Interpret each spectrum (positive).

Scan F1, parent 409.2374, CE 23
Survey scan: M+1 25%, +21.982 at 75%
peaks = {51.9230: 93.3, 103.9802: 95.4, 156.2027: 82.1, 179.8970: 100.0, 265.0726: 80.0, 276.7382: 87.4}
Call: Best ion formula, uncertain: C26H33O4+. This scan alone may not settle the call. Some main peaks are unassigned, so the spectrum may be mixed. Observed at 137 s.

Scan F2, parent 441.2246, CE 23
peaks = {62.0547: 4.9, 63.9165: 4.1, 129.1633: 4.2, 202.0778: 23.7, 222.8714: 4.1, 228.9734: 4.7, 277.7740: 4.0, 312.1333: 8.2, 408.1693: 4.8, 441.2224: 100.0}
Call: Best ion formula, uncertain: C24H34NaO6+. This scan alone may not settle the call. The spectrum may be mixed. Observed at 140 s.
Ranked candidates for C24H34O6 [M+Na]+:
- COCC(Cc1ccc(OC)c(OC)c1)C(COC)Cc1ccc(OC)c(OC)c1, p=21%
- not listed, p=79%
Peak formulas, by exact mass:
- 441.2224 = C24H34NaO6+ precursor
- 312.1333 = C17H21NaO4+•
- 202.0778 = C16H10+•
- 129.1633 = C9H21+

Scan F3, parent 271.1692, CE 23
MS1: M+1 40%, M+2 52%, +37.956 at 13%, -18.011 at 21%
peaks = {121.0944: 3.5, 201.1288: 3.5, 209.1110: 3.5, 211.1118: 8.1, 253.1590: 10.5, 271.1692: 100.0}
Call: Tentatively Trenbolone, CC12C=CC3=C4CCC(=O)C=C4CCC3C1CCC2O or a related isomer (C18H22O2, [M+H]+). Observed at 138 s.
Ranked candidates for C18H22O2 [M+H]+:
- Trenbolone, CC12C=CC3=C4CCC(=O)C=C4CCC3C1CCC2O, p=43%
- Dienedione, CC12CCC3=C4CCC(=O)C=C4CCC3C1CCC2=O, p=8%
- CC12CCC3C4=C(CCC3C1CCC2=O)CC(=O)C=C4, p=4%
- not listed, p=45%
Peak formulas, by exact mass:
- 271.1692 = C18H23O2+ precursor
- 253.1590 = C18H21O+ (H2O lost)
- 211.1118 = C15H15O+ (C3H8O lost)

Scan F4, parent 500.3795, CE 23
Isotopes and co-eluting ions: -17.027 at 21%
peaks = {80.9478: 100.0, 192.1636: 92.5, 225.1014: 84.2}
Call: Best ion formula, uncertain: C24H54NO9+. This scan alone may not settle the call. Observed at 143 s.

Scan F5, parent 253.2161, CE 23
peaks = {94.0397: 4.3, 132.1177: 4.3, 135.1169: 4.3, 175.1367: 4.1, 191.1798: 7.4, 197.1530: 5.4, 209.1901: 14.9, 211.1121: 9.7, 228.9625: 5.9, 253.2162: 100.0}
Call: Ion C16H29O2+, likely [M+H]+ of C16H28O2; structure open. The spectrum may be mixed. Observed at 144 s.

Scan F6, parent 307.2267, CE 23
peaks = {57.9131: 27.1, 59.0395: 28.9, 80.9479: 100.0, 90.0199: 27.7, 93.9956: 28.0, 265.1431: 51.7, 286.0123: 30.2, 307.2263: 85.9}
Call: Best ion formula, uncertain: C19H31O3+. This ion alone may not settle the call. The spectrum may be mixed. Observed at 142 s.

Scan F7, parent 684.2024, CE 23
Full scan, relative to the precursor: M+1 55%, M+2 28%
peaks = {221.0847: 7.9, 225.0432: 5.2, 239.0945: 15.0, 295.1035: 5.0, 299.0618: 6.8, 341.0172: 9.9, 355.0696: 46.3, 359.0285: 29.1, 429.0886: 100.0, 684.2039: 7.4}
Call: Likely siloxane background ion. Observed at 146 s.

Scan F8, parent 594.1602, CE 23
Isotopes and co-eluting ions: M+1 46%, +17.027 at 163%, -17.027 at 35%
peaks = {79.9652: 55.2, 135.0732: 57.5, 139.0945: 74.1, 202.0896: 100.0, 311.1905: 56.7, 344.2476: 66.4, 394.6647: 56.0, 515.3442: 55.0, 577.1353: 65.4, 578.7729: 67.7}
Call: Best ion formula, uncertain: C30H28NO12+. This scan alone may not settle the call. Some main peaks are unassigned, so the spectrum may be mixed. Observed at 151 s.

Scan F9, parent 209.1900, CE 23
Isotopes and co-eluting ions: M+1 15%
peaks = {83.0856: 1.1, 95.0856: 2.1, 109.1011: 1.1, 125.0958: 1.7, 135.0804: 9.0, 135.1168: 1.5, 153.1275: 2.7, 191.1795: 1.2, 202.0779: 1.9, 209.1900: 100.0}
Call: Ion formula C14H25O+; adduct and structure open. Observed at 141 s.
Ranked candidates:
- 2,4,7,9-Tetramethyl-5-decyne-4,7-diol, CC(C)CC(C)(O)C#CC(C)(O)CC(C)C as [M+H-H2O]+, p=30%
- 1,3a,7,7,7a-pentamethyl-3,4,5,6-tetrahydro-1H-inden-2-one, CC1C(=O)CC2(C)CCCC(C)(C)C12C as [M+H]+, p=6%
- 2-hexyl-4,4-dimethylcyclohex-2-en-1-one, CCCCCCC1=CC(C)(C)CCC1=O as [M+H]+, p=3%
- 3-hexyl-5,5-dimethylcyclohex-2-en-1-one, CCCCCCC1=CC(=O)CC(C)(C)C1 as [M+H]+, p=3%
- not listed, p=58%
Peak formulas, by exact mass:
- 209.1900 = C14H25O+ precursor
- 191.1795 = C14H23+ (H2O lost)
- 153.1275 = C10H17O+ (C4H8 lost)
- 135.1168 = C10H15+ (C4H10O lost)
- 125.0958 = C8H13O+ (C6H12 lost)
- 109.1011 = C8H13+
- 95.0856 = C7H11+
- 83.0856 = C6H11+

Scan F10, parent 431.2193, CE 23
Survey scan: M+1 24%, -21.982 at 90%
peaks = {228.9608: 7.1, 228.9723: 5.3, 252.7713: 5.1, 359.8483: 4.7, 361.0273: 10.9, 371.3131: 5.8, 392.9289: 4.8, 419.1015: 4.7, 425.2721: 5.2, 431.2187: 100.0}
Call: Best ion formula, uncertain: C26H32NaO4+. This ion alone may not settle the call. Observed at 150 s.

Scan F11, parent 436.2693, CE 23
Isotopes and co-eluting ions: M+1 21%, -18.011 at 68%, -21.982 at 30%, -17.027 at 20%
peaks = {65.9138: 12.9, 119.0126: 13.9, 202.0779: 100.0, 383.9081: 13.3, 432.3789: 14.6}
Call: Best ion formula, uncertain: C24H38NO6+. Observed at 157 s.
Peak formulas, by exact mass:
- 202.0779 = C16H10+•

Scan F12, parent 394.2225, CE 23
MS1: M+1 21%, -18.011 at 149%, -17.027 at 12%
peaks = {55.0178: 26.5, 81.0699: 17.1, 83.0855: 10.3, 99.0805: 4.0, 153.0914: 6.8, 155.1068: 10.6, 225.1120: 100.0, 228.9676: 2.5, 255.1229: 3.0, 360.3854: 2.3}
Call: Best ion formula, uncertain: C21H32NO6+. Observed at 151 s.
Peak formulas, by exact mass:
- 225.1120 = C12H17O4+
- 155.1068 = C9H15O2+
- 153.0914 = C9H13O2+
- 83.0855 = C6H11+
- 81.0699 = C6H9+
- 55.0178 = C3H3O+

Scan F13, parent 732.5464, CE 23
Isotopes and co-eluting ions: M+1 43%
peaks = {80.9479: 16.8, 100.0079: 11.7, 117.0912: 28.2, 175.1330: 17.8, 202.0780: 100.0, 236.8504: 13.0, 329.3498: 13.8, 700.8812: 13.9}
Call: Tentatively PPG (12), CC(O)COC(C)COC(C)COC(C)COC(C)COC(C)COC(C)COC(C)COC(C)COC(C)COC(C)COC(C)CO (C36H74O13, [M+NH4]+). This scan alone may not settle the call. Observed at 155 s.
Ranked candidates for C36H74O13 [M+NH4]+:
- PPG (12), CC(O)COC(C)COC(C)COC(C)COC(C)COC(C)COC(C)COC(C)COC(C)COC(C)COC(C)COC(C)CO, p=50%
- not listed, p=50%
Peak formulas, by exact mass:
- 202.0780 = C16H10+•
- 175.1330 = C9H19O3+
- 117.0912 = C6H13O2+

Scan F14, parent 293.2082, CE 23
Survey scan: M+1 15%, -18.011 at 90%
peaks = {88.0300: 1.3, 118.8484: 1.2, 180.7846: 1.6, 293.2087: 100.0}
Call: Ion formula C16H30NaO3+; adduct and structure open. This ion alone may not settle the call. Observed at 137 s.

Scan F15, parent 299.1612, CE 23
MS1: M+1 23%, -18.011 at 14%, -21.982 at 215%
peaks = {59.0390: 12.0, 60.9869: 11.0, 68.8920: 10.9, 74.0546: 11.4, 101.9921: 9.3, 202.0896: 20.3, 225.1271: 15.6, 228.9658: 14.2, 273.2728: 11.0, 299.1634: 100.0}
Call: Best ion formula, uncertain: C17H24NaO3+. This ion alone may not settle the call. Observed at 151 s.

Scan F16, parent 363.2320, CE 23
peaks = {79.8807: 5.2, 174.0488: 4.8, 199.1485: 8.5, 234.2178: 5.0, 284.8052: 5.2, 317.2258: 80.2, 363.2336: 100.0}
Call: Best ion formula, uncertain: C25H31O2+. This scan alone may not settle the call. The spectrum may be mixed. Observed at 154 s.
Peak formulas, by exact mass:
- 363.2336 = C25H31O2+ precursor
- 317.2258 = C24H29+ (CH2O2 lost)
- 199.1485 = C15H19+

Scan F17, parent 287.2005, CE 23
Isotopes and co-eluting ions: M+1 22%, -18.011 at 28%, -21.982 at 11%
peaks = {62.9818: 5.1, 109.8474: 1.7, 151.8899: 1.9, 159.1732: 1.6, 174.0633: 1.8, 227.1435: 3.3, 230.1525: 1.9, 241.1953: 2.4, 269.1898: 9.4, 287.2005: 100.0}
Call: Best ion formula, uncertain: C19H27O2+. Observed at 153 s.

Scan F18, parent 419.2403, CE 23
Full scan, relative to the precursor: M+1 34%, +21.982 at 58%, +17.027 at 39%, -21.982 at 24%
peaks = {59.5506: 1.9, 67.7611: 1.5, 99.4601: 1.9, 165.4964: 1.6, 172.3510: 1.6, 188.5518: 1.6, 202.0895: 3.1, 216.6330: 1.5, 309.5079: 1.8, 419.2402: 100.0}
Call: Best ion formula, uncertain: C22H36NaO6+. This ion alone may not settle the call. Observed at 131 s.

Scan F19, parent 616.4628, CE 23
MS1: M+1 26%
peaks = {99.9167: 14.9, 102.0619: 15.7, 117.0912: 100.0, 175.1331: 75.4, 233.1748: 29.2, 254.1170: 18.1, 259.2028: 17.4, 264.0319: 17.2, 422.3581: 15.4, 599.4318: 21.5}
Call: Tentatively PPG (10), CC(O)COC(C)COC(C)COC(C)COC(C)COC(C)COC(C)COC(C)COC(C)COC(C)CO or a related isomer (C30H62O11, [M+NH4]+). Observed at 146 s.
Ranked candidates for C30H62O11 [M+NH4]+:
- PPG (10), CC(O)COC(C)COC(C)COC(C)COC(C)COC(C)COC(C)COC(C)COC(C)COC(C)CO, p=38%
- not listed, p=62%
Peak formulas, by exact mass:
- 233.1748 = C12H25O4+
- 175.1331 = C9H19O3+
- 117.0912 = C6H13O2+

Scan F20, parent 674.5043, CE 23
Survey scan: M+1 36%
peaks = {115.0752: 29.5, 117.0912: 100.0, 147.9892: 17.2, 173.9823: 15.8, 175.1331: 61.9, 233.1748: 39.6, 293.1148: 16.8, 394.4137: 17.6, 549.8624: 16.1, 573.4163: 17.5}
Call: Tentatively PPG (11), CC(O)COC(C)COC(C)COC(C)COC(C)COC(C)COC(C)COC(C)COC(C)COC(C)COC(C)CO (C33H68O12, [M+NH4]+). Class: Organooxygen compounds. Observed at 136 s.
Ranked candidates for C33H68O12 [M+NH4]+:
- PPG (11), CC(O)COC(C)COC(C)COC(C)COC(C)COC(C)COC(C)COC(C)COC(C)COC(C)COC(C)CO, p=67%
- not listed, p=33%
Peak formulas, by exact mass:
- 233.1748 = C12H25O4+
- 175.1331 = C9H19O3+
- 117.0912 = C6H13O2+
- 115.0752 = C6H11O2+

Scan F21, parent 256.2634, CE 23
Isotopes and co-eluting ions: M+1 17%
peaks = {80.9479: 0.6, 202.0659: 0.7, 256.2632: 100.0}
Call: Best ion formula, uncertain: C16H34NO+. This scan alone may not settle the call. Observed at 135 s.

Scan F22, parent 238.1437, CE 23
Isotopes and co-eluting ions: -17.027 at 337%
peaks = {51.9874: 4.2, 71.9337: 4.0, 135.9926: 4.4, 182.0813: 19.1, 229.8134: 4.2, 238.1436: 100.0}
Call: Best ion formula, uncertain: C13H20NO3+. Observed at 154 s.
Peak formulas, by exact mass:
- 238.1436 = C13H20NO3+ precursor
- 182.0813 = C9H12NO3+ (C4H8 lost)

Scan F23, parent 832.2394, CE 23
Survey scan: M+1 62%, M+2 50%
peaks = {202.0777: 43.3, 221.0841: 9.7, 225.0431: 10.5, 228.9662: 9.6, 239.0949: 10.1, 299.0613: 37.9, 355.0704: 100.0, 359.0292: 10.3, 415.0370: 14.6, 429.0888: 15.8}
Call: Likely siloxane background ion. Observed at 157 s.

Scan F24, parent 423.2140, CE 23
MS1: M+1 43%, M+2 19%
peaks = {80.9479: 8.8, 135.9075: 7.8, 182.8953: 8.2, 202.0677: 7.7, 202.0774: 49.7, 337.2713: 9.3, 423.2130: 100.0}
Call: Best ion formula, uncertain: C24H32NaO5+. This ion alone may not settle the call. Observed at 156 s.
Peak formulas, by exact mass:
- 423.2130 = C24H32NaO5+ precursor
- 202.0774 = C16H10+•

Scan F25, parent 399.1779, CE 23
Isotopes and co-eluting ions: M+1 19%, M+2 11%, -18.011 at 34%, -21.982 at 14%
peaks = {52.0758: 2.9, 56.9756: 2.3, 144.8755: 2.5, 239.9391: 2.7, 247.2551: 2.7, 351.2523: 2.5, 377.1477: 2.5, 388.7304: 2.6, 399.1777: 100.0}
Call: Best ion formula, uncertain: C21H28NaO6+. This scan alone may not settle the call. Observed at 138 s.

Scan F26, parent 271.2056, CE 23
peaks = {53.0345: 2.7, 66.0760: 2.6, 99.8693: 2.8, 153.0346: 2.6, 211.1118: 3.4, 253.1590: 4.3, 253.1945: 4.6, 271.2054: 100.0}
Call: Ion formula C19H27O+; adduct and structure open. This scan alone may not settle the call. The spectrum may be mixed. Observed at 149 s.

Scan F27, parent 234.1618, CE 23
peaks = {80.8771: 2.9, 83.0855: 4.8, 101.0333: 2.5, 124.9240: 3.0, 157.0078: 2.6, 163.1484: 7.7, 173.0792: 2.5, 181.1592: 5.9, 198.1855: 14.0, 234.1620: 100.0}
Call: Best ion formula, uncertain: C12H25ClNO+. This scan alone may not settle the call. Observed at 142 s.

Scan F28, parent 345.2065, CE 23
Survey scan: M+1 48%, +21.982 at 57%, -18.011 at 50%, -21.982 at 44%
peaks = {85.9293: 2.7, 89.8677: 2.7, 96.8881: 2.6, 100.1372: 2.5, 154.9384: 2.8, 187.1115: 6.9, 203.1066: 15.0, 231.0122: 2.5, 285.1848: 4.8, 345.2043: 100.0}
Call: Mass differences fit C2H4O2 to 285.1848. Candidate ion formulas, none certain: C21H29O4+ (47% of fragment height). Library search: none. Observed at 146 s.

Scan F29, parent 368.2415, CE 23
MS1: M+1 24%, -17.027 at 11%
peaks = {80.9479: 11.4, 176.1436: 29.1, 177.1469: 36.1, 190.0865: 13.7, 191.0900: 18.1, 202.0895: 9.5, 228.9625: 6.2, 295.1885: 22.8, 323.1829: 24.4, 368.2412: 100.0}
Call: Ion formula C23H31N2O2+; adduct and structure open. What was isolated is the M+1 isotope of that ion. Observed at 136 s.

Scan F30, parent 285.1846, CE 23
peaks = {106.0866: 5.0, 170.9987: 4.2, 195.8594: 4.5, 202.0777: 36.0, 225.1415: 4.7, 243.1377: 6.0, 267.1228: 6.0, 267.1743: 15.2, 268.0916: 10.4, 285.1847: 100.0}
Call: Best ion formula, uncertain: C19H25O2+. This scan alone may not settle the call. The spectrum may be mixed. Observed at 141 s.

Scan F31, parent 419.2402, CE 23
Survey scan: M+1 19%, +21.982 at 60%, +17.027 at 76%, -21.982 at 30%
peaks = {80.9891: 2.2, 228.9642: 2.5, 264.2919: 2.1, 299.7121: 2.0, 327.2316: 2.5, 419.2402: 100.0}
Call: Best ion formula, uncertain: C22H36NaO6+. This ion alone may not settle the call. Observed at 142 s.

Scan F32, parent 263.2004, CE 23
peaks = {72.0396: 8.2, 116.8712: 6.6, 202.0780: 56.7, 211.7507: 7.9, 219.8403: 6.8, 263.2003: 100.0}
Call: Best ion formula, uncertain: C17H27O2+. The spectrum may be mixed. Observed at 140 s.

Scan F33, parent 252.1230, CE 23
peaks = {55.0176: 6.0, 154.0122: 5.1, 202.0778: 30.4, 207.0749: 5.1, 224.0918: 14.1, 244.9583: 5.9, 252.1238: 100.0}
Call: Best ion formula, uncertain: C13H18NO4+. This scan alone may not settle the call. The spectrum may be mixed. Observed at 156 s.

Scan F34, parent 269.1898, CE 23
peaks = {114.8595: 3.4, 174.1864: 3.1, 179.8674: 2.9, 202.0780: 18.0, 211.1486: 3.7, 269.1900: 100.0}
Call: Best ion formula, uncertain: C19H25O+. This ion alone may not settle the call. The spectrum may be mixed. Observed at 156 s.

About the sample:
Sample origin: Homo sapiens
Instrument: Thermo Orbitrap Exploris 240
Study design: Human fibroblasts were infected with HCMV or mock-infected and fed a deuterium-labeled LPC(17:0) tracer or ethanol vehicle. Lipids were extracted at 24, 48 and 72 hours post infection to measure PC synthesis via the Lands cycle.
Treatment: HCMV infection (TB40/E-GFP)
Time: 48 hours post infection
Material: cultured fibroblast cells
Strain: HFF-hTERT fibroblasts
Title: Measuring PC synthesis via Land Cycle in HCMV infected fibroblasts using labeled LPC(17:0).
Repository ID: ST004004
